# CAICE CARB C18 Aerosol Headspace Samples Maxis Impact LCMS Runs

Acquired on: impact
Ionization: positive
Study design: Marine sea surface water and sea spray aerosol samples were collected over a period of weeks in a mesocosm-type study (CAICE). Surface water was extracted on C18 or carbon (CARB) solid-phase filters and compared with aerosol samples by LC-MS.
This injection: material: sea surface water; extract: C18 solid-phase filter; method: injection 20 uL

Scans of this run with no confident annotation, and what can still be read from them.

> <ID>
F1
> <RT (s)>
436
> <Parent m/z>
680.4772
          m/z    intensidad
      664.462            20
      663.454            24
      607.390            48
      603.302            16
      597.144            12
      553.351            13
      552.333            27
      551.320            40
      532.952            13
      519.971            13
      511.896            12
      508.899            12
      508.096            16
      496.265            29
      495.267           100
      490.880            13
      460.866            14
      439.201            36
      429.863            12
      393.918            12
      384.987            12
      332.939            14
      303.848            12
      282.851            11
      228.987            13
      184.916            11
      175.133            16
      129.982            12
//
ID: Ion formula probably C42H67NO4P+.

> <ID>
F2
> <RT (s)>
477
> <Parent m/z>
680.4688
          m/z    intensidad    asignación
      665.467             8
      664.457            25
      663.453            57 C42H64O4P+ (NH3 lost)
      609.398            15
      608.392            37
      607.390            89 C38H56O4P+ (C4H11N lost)
      591.022             7
      560.611             7
      552.330            30
      551.327            90  C34H48O4P+
      497.103             7
      496.267            47 C29H39NO4P+
      495.267           100  C30H40O4P+
      456.029             6
      440.201            12 C25H31NO4P+
      439.204            37  C26H32O4P+
      439.002             6
      370.456             6
      369.971             8
      368.885             7
      348.898            11
      346.966             7
      252.054             6
      228.989             6
      209.115             7
      147.087             7
      135.114             7
      104.995             7
//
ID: Ion formula probably C42H67NO4P+. Class: Organic phosphoric acids and derivatives. Estimated probability 0.86.

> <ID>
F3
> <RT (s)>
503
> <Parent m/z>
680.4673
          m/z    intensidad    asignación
      665.462             9
      664.454            31 C41H63NO4P+ (CH4 lost)
      663.454            53 C42H64O4P+ (NH3 lost)
      609.462             4
      609.398            11
      608.394            28
      607.390            80 C38H56O4P+ (C4H11N lost)
      607.109             6
      554.325             4
      553.339             4
      552.335            36
      551.327           100  C34H48O4P+
      499.203             5
      497.273            10
      496.270            35
      495.267            97  C30H40O4P+
      441.208             4
      440.208            11
      439.205            25  C26H32O4P+
      438.249             4
      383.147             7
      352.978             4
      303.377             4
      282.855             3
      268.998             4
      261.142             3
      186.992             4
      167.886             4
//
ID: Ion formula probably C42H67NO4P+. Class: Organic phosphoric acids and derivatives. Estimated probability 0.86.

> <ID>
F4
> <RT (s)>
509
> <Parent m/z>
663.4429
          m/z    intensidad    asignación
      623.470            10
      623.028            11
      622.015            14
      608.401            20
      607.394            17 C38H56O4P+ (C4H8 lost)
      552.331            17
      551.327            58  C34H48O4P+
      496.272            70
      495.264           100  C30H40O4P+
      441.209             9
      440.214            13
      439.204            27  C26H32O4P+
      422.941             9
      350.994             9
      348.992            10
      344.984             9
      331.997            10
      321.202             9
      319.160             9
      302.858            10
      270.005            16
      268.999            34
      266.895            13
      255.988            12
      246.957             9
      186.999            19
      184.890            10
      104.990            27
//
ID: Ion formula probably C42H64O4P+. A better scan would help confirm this. Estimated probability 0.85.
Structure candidates for C42H63O4P [M+H]+, most likely first: Tris(2,4-di-tert-butylphenyl)phosphate, CC(C)(C)c1ccc(OP(=O)(Oc2ccc(C(C)(C)C)cc2C(C)(C)C)Oc2ccc(C(C)(C)C)cc2C(C)(C)C)c(C(C)(C)C)c1: 31% | tris(2,6-ditert-butylphenyl) phosphate, CC(C)(C)c1cccc(C(C)(C)C)c1OP(=O)(Oc1c(C(C)(C)C)cccc1C(C)(C)C)Oc1c(C(C)(C)C)cccc1C(C)(C)C: 4% | not listed: 65%

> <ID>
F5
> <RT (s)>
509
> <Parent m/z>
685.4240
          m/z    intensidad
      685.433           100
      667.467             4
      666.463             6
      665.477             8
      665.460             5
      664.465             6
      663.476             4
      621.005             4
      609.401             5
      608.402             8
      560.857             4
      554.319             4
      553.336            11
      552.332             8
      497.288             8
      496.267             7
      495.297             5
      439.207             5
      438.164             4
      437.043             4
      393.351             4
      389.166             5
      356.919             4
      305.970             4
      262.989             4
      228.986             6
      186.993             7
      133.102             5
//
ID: Ion formula probably C42H63NaO4P+. This ion alone may not settle the call.

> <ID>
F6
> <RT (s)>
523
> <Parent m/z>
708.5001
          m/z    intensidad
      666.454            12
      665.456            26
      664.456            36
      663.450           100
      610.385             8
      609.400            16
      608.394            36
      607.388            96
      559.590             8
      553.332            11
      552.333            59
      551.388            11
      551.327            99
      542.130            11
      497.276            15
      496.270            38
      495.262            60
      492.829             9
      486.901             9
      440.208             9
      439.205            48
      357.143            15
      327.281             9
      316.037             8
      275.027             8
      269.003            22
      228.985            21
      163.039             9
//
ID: Losses from the precursor: C3H6 to 666.454, C2H7N to 663.450. Formula: undetermined. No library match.

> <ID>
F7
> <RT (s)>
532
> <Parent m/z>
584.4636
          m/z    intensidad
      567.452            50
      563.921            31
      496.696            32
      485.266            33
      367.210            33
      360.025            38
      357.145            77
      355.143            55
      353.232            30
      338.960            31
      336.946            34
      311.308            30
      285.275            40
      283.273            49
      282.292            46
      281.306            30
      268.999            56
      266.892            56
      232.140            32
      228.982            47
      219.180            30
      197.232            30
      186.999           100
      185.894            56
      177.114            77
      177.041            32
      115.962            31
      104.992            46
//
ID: Ion formula probably C30H66NO9+. A better scan would help confirm this. Some main peaks are unassigned, so the spectrum may be mixed.

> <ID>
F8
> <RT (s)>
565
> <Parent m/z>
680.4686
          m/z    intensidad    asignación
      665.459            11
      664.467            26
      664.341             4
      663.456            64 C42H64O4P+ (NH3 lost)
      610.385             5
      609.404            15 C38H58O4P+ (C4H9N lost)
      608.394            38
      607.480             6
      607.392            88 C38H56O4P+ (C4H11N lost)
      554.347             4
      553.344             7  C34H50O4P+
      552.336            37
      551.521             4    C39H67O+
      551.333            88  C34H48O4P+
      498.279             5
      497.286             7  C30H42O4P+
      496.272            33
      495.268           100  C30H40O4P+
      440.214             8
      439.276             3
      439.208            34  C26H32O4P+
      364.843             4
      352.861             4
      293.991             3
      276.290             3
      269.001             9
      266.893             3
      186.999            13
//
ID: Likely Tris(2,4-di-tert-butylphenyl)phosphate, CC(C)(C)c1ccc(OP(=O)(Oc2ccc(C(C)(C)C)cc2C(C)(C)C)Oc2ccc(C(C)(C)C)cc2C(C)(C)C)c(C(C)(C)C)c1 (C42H63O4P, [M+NH4]+). Class: Organic phosphoric acids and derivatives. Estimated probability 0.79.
Structure candidates for C42H63O4P [M+NH4]+, most likely first: Tris(2,4-di-tert-butylphenyl)phosphate, CC(C)(C)c1ccc(OP(=O)(Oc2ccc(C(C)(C)C)cc2C(C)(C)C)Oc2ccc(C(C)(C)C)cc2C(C)(C)C)c(C(C)(C)C)c1: 79% | not listed: 21%

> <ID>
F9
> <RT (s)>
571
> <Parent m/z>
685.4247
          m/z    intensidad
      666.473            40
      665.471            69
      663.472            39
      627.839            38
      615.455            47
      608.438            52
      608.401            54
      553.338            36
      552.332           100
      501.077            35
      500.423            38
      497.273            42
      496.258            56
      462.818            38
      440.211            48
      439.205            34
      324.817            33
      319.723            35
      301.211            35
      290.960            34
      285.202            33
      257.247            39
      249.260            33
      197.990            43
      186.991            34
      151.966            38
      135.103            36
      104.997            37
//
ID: Ion formula probably C42H63NaO4P+. This ion alone may not settle the call.

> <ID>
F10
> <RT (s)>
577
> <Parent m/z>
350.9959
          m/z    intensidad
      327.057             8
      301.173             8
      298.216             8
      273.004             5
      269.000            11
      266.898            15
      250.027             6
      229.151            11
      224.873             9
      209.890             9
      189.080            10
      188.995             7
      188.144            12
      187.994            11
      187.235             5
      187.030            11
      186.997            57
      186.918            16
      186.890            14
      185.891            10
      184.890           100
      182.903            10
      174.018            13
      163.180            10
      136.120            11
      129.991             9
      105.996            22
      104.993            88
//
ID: Likely salt cluster ion: C8H12O8Na5+. A better scan would help confirm this. Estimated probability 0.79.

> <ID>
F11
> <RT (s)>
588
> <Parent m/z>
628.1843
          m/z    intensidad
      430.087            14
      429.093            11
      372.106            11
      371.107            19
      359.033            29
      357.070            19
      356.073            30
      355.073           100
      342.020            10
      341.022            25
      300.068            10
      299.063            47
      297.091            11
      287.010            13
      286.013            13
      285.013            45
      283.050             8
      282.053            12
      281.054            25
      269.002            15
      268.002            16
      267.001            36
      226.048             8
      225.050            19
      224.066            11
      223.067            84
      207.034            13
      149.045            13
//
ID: Formula: undetermined. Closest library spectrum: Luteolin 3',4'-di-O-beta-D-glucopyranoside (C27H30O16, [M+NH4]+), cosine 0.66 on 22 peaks; too weak to name it.

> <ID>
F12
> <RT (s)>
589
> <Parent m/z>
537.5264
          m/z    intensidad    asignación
      504.118             7
      497.346             7
      386.141             7
      301.325             7
      300.311            10
      299.309            21  C18H39N2O+
      294.005             7
      283.324             7
      283.285            38
      282.327            14
      282.283           100   C18H36NO+
      281.297            51   C18H37N2+
      281.055            10
      280.267            11
      266.900             7
      256.913             9
      254.248             8   C16H32NO+
      247.894            12
      245.925             7
      239.070             8
      238.262             7
      222.094             9
      211.998             7
      186.998             7
      186.831             7
      184.891            16
      171.141             7
      135.002             8
//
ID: [M+H]+ of C34H68N2O2; a weak lead is N-[2-(hexadecanoylamino)ethyl]hexadecanamide, CCCCCCCCCCCCCCCC(=O)NCCNC(=O)CCCCCCCCCCCCCCC or something close to it. A better scan would help confirm this. Estimated probability 0.62.
Structure candidates for C34H68N2O2 [M+H]+, most likely first: N-[2-(hexadecanoylamino)ethyl]hexadecanamide, CCCCCCCCCCCCCCCC(=O)NCCNC(=O)CCCCCCCCCCCCCCC: 62% | not listed: 38%

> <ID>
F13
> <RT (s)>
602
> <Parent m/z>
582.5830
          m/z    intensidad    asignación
      539.544             5
      538.539            10
      537.537            22 C34H69N2O2+ (C2H7N lost)
      519.523             3
      327.334             2
      324.339             2
      313.294             2
      310.311             3
      301.309             2
      300.311            13
      299.307            47  C18H39N2O+
      299.225             2
      297.285             2
      290.874             2
      284.283             4
      283.283            25
      282.281           100   C18H36NO+
      281.298            36   C18H37N2+
      266.923             2
      237.001             2
      232.965             2
      189.159             2
      186.995             3
      151.150             2
      135.096             2
      103.076             2
       84.890             2
//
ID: [M+NH4]+ of C36H72N2O2; a weak lead is N-[2-(hexadecanoylamino)ethyl]octadecanamide, CCCCCCCCCCCCCCCCCC(=O)NCCNC(=O)CCCCCCCCCCCCCCC or something close to it. Estimated probability 0.69.
Structure candidates for C36H72N2O2 [M+NH4]+, most likely first: N-[2-(hexadecanoylamino)ethyl]octadecanamide, CCCCCCCCCCCCCCCCCC(=O)NCCNC(=O)CCCCCCCCCCCCCCC: 69% | not listed: 31%

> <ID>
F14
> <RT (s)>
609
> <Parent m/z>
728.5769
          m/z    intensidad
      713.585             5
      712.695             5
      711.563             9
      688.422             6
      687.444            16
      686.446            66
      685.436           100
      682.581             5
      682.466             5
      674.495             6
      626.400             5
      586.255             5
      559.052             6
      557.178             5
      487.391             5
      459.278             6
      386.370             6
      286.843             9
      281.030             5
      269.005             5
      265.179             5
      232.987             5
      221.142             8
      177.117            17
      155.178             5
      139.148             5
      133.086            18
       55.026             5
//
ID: By mass alone: 155.178 C11H23+, 139.148 C10H19+. Formula: undetermined. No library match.

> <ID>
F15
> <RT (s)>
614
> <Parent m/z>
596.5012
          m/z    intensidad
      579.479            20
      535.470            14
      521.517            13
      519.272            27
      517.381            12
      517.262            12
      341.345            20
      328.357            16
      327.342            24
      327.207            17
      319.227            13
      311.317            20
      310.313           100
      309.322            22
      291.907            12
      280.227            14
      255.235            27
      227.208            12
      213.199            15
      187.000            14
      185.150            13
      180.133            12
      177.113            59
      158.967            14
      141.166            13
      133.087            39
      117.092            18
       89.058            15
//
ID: Losses from the precursor: NH3 to 579.479. By mass alone: 141.166 C10H21+. Formula: undetermined. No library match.

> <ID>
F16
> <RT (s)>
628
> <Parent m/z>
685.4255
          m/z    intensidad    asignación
      666.464            24
      665.462            49
      610.403            18
      609.400            64
      608.402            28
      553.341            71
      552.336            31
      551.334            18  C34H48O4P+
      520.267            38
      519.261            41
      498.269            16
      497.278           100
      496.273            75
      495.264            20
      457.977            19
      441.216            22
      440.215            59
      439.204            16
      384.149            24
//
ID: Tentatively Tris(2,4-di-tert-butylphenyl)phosphate, CC(C)(C)c1ccc(OP(=O)(Oc2ccc(C(C)(C)C)cc2C(C)(C)C)Oc2ccc(C(C)(C)C)cc2C(C)(C)C)c(C(C)(C)C)c1 (C42H63O4P, [M+Na]+). This ion alone may not settle the call. Estimated probability 0.69.

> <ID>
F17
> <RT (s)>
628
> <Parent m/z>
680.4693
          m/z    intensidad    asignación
      665.464             9
      664.464            31
      663.459            51 C42H64O4P+ (NH3 lost)
      609.403            12
      608.399            42
      607.396            83 C38H56O4P+ (C4H11N lost)
      554.359             2
      553.339             9
      552.334            33
      551.333            82  C34H48O4P+
      519.265             2
      497.280             8  C30H42O4P+
      497.201             2
      496.273            34
      495.271           100  C30H40O4P+
      440.209            11
      439.207            25  C26H32O4P+
      383.146             5
      269.004             4
      187.001             2
//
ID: Likely Tris(2,4-di-tert-butylphenyl)phosphate, CC(C)(C)c1ccc(OP(=O)(Oc2ccc(C(C)(C)C)cc2C(C)(C)C)Oc2ccc(C(C)(C)C)cc2C(C)(C)C)c(C(C)(C)C)c1 (C42H63O4P, [M+NH4]+). Estimated probability 0.73.
Structure candidates for C42H63O4P [M+NH4]+, most likely first: Tris(2,4-di-tert-butylphenyl)phosphate, CC(C)(C)c1ccc(OP(=O)(Oc2ccc(C(C)(C)C)cc2C(C)(C)C)Oc2ccc(C(C)(C)C)cc2C(C)(C)C)c(C(C)(C)C)c1: 73% | not listed: 27%

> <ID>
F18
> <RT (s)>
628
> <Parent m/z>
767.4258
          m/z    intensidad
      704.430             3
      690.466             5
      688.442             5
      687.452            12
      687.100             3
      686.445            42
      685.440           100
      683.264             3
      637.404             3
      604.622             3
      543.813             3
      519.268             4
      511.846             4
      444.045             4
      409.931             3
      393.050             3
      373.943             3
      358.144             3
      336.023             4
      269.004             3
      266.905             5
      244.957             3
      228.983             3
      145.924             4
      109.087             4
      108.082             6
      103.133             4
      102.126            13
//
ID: By mass alone: 108.082 C7H10N+, 102.126 C6H16N+. Formula: undetermined. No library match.

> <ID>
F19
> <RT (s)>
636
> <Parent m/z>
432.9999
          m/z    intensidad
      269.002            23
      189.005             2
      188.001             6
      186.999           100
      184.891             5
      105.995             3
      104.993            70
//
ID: Likely salt cluster ion: C10H15O10Na6+. A better scan would help confirm this. Estimated probability 0.82.
